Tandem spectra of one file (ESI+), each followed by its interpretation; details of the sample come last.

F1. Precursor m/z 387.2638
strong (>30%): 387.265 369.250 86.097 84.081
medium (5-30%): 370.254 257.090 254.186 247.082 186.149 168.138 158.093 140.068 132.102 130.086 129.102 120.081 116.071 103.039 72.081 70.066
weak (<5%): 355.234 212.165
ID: By mass alone: 120.081 C8H10N+, 116.071 C5H10NO2+, 103.039 C4H7O3+, 86.097 C5H12N+, 84.081 C5H10N+, 72.081 C4H10N+, 70.066 C4H8N+. Retention time: 2.4 min.

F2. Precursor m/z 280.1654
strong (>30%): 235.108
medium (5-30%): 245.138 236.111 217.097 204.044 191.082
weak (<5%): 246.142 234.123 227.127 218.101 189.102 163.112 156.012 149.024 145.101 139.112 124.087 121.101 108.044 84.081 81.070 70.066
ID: Best ion formula, uncertain: C14H22N3O3+. Retention time: 2.4 min.
Peak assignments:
m/z 235.108 C12H15N2O3+ (C2H7N lost)
m/z 217.097 C12H13N2O2+ (C2H9NO lost)
m/z 191.082 C10H11N2O2+ (C4H11NO lost)

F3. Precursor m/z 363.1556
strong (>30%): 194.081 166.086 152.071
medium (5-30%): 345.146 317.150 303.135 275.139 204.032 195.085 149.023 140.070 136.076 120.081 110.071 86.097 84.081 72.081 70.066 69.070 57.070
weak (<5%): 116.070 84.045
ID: Best ion formula, uncertain: C18H23N2O6+. Retention time: 2.4 min.
Peak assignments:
m/z 345.146 C18H21N2O5+ (H2O lost)
m/z 317.150 C17H21N2O4+ (CH2O2 lost)
m/z 303.135 C16H19N2O4+ (C2H4O2 lost)
m/z 275.139 C15H19N2O3+ (C3H4O3 lost)
m/z 194.081 C10H12NO3+ (C8H11NO3 lost)
m/z 166.086 C9H12NO2+ (C9H11NO4 lost)
m/z 152.071 C8H10NO2+
m/z 149.023 C8H5O3+
m/z 140.070 C7H10NO2+
m/z 136.076 C8H10NO+
m/z 120.081 C8H10N+
m/z 116.070 C5H10NO2+
m/z 86.097 C5H12N+
m/z 84.081 C5H10N+
m/z 84.045 C4H6NO+
m/z 72.081 C4H10N+
m/z 70.066 C4H8N+
m/z 69.070 C5H9+
m/z 57.070 C4H9+

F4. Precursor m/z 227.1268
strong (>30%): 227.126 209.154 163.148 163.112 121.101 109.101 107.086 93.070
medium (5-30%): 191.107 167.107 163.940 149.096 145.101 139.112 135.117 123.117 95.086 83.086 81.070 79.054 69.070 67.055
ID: Losses from the precursor: 2 H2O to 191.107, CH2O2 + H2O to 163.112, C5H8O4 to 95.086, C6H10O4 to 81.070. By mass alone: 135.117 C10H15+, 123.117 C9H15+, 109.101 C8H13+, 107.086 C8H11+, 95.086 C7H11+, 93.070 C7H9+, 83.086 C6H11+, 81.070 C6H9+, 79.054 C6H7+, 69.070 C5H9+, 67.055 C5H7+. Retention time: 2.4 min.

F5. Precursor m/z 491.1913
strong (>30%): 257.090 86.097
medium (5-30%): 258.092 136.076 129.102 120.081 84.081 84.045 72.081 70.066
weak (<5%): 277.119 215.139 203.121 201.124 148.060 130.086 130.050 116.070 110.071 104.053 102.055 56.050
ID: Best ion formula, uncertain: C24H28N4NaO6+. Retention time: 2.4 min.
Peak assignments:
m/z 136.076 C8H10NO+
m/z 130.050 C5H8NO3+
m/z 129.102 C6H13N2O+
m/z 120.081 C8H10N+
m/z 116.070 C5H10NO2+
m/z 110.071 C5H8N3+
m/z 102.055 C4H8NO2+
m/z 86.097 C5H12N+
m/z 84.081 C5H10N+
m/z 84.045 C4H6NO+
m/z 72.081 C4H10N+
m/z 70.066 C4H8N+

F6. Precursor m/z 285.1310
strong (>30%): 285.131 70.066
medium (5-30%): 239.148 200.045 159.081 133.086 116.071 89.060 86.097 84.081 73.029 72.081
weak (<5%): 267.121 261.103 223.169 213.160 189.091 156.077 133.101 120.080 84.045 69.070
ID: Losses from the precursor: H2O to 267.121. By mass alone: 156.077 C6H10N3O2+, 133.101 C10H13+, 120.080 C8H10N+, 116.071 C5H10NO2+, 89.060 C4H9O2+, 86.097 C5H12N+, 84.081 C5H10N+, 84.045 C4H6NO+, 73.029 C3H5O2+, 72.081 C4H10N+, 70.066 C4H8N+, 69.070 C5H9+. Ranked ion formulas (unconfirmed): C10H17N6O4+ (score 0.11, explains 75%). Retention time: 2.4 min.

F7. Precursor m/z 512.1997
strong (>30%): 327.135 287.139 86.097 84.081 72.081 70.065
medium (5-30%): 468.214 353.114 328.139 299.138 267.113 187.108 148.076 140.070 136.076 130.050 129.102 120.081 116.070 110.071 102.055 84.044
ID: Best ion formula, uncertain: C26H30N3O8+. A better scan would help confirm this. Retention time: 2.4 min.
Peak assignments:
m/z 468.214 C25H30N3O6+ (CO2 lost)
m/z 353.114 C19H17N2O5+ (C7H13NO3 lost)
m/z 327.135 C18H19N2O4+ (C8H11NO4 lost)
m/z 299.138 C17H19N2O3+
m/z 287.139 C16H19N2O3+
m/z 267.113 C16H15N2O2+
m/z 187.108 C8H15N2O3+
m/z 148.076 C9H10NO+
m/z 140.070 C7H10NO2+
m/z 136.076 C8H10NO+
m/z 130.050 C5H8NO3+
m/z 129.102 C6H13N2O+
m/z 120.081 C8H10N+
m/z 116.070 C5H10NO2+
m/z 110.071 C5H8N3+
m/z 102.055 C4H8NO2+
m/z 86.097 C5H12N+
m/z 84.081 C5H10N+
m/z 84.044 C4H6NO+
m/z 72.081 C4H10N+
m/z 70.065 C4H8N+

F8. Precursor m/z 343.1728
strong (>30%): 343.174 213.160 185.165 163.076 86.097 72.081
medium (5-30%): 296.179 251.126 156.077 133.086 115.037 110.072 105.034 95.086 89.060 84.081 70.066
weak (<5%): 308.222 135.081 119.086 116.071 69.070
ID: By mass alone: 95.086 C7H11+, 89.060 C4H9O2+, 86.097 C5H12N+, 84.081 C5H10N+, 72.081 C4H10N+, 70.066 C4H8N+. Retention time: 2.4 min.

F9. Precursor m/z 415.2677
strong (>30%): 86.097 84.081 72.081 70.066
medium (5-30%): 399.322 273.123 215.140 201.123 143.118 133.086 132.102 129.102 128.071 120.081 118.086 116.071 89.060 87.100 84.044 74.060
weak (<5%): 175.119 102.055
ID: By mass alone: 120.081 C8H10N+, 118.086 C5H12NO2+, 116.071 C5H10NO2+, 89.060 C4H9O2+, 86.097 C5H12N+, 84.081 C5H10N+, 84.044 C4H6NO+, 74.060 C3H8NO+, 72.081 C4H10N+, 70.066 C4H8N+. Retention time: 2.5 min.

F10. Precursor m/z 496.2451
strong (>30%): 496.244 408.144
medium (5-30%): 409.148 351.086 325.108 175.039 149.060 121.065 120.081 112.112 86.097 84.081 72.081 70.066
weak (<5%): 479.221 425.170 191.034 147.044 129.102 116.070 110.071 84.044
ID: Best ion formula, uncertain: C27H34N3O6+. Retention time: 2.5 min.
Peak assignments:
m/z 496.244 C27H34N3O6+ (precursor)
m/z 479.221 C27H31N2O6+ (NH3 lost)
m/z 425.170 C23H25N2O6+ (C4H9N lost)
m/z 408.144 C23H22NO6+ (C4H12N2 lost)
m/z 351.086 C20H15O6+ (C7H19N3 lost)
m/z 325.108 C19H17O5+ (C8H17N3O lost)
m/z 191.034 C10H7O4+
m/z 175.039 C10H7O3+
m/z 149.060 C9H9O2+
m/z 147.044 C9H7O2+
m/z 129.102 C6H13N2O+
m/z 121.065 C8H9O+
m/z 120.081 C8H10N+
m/z 116.070 C5H10NO2+
m/z 112.112 C7H14N+
m/z 110.071 C5H8N3+
m/z 86.097 C5H12N+
m/z 84.081 C5H10N+
m/z 84.044 C4H6NO+
m/z 72.081 C4H10N+
m/z 70.066 C4H8N+
Chance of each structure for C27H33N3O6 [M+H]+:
0.09 COc1c2ccc(c1OC)Oc1cc(ccc1O)C=CC(=O)NCCCNCCCCNC(=O)C=C2
0.05 COc1cc2cc(OC)c1C=CC(=O)NCCCCNCCCNC(=O)C=Cc1ccc(O)c(c1)O2
0.04 COc1cc2ccc1Oc1cc(cc(OC)c1O)C=CC(=O)NCCCCNCCCNC(=O)C=C2 (in silico)
0.82 not listed

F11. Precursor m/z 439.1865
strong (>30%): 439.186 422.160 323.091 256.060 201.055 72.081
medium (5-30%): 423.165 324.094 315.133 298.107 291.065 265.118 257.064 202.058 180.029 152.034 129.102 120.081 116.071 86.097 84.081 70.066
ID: C24H27N2O6+; most likely C24H26N2O6 as [M+H]+. No structure assigned. Retention time: 2.5 min.
Peak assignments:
m/z 439.186 C24H27N2O6+ (precursor)
m/z 422.160 C24H24NO6+ (NH3 lost)
m/z 323.091 C19H15O5+ (C5H12N2O lost)
m/z 315.133 C17H19N2O4+ (C7H8O2 lost)
m/z 298.107 C17H16NO4+ (C7H11NO2 lost)
m/z 291.065 C18H11O4+ (C6H16N2O2 lost)
m/z 265.118 C13H17N2O4+ (C11H10O2 lost)
m/z 256.060 C14H10NO4+ (C10H17NO2 lost)
m/z 201.055 C12H9O3+
m/z 180.029 C8H6NO4+
m/z 152.034 C7H6NO3+
m/z 129.102 C6H13N2O+
m/z 120.081 C8H10N+
m/z 116.071 C5H10NO2+
m/z 86.097 C5H12N+
m/z 84.081 C5H10N+
m/z 72.081 C4H10N+
m/z 70.066 C4H8N+

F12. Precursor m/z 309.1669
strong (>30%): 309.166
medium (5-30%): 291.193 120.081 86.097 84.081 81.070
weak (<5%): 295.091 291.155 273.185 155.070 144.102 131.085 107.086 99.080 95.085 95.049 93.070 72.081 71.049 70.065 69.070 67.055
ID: Losses from the precursor: H2O to 291.155. Ranked ion formulas (unconfirmed): C12H25N2O7+ (score 0.67, explains 85%). The first would be C12H24N2O7 as [M+H]+. Under C12H25N2O7+: fragment formulas: 291.155 C12H23N2O6+, 155.070 C8H11O3+, 144.102 C7H14NO2+, 131.085 C10H11+, 120.081 C8H10N+, 107.086 C8H11+, 99.080 C6H11O+, 95.085 C7H11+, 95.049 C6H7O+, 93.070 C7H9+, 86.097 C5H12N+, 84.081 C5H10N+, 81.070 C6H9+, 72.081 C4H10N+, 71.049 C4H7O+, 70.065 C4H8N+, 69.070 C5H9+, 67.055 C5H7+. Retention time: 2.5 min.

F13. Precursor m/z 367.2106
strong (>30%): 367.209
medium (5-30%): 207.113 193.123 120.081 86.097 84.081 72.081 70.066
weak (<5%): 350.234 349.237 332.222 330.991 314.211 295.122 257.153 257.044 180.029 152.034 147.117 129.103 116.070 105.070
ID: By mass alone: 147.117 C11H15+, 129.103 C6H13N2O+, 120.081 C8H10N+, 116.070 C5H10NO2+, 105.070 C8H9+, 86.097 C5H12N+, 84.081 C5H10N+, 72.081 C4H10N+, 70.066 C4H8N+. Retention time: 2.5 min.

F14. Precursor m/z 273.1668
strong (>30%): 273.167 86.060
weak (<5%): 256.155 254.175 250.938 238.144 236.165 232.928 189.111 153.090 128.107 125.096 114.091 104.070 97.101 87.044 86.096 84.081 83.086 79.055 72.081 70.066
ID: Likely inorganic or metal-containing ion. A better scan would help confirm this. Retention time: 2.5 min.

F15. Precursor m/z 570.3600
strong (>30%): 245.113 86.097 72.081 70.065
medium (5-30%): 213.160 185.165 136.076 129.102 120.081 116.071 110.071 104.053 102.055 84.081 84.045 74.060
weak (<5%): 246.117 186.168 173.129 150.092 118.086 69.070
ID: By mass alone: 120.081 C8H10N+, 116.071 C5H10NO2+, 110.071 C5H8N3+, 102.055 C4H8NO2+, 86.097 C5H12N+, 84.081 C5H10N+, 84.045 C4H6NO+, 74.060 C3H8NO+, 72.081 C4H10N+, 70.065 C4H8N+. Retention time: 2.5 min.

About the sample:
Species: Mus musculus
Mass spectrometer: Q Exactive
Sample: strain: C57BL/6N; material: feces; method: C18 UHPLC, Q Exactive, positive mode
Title: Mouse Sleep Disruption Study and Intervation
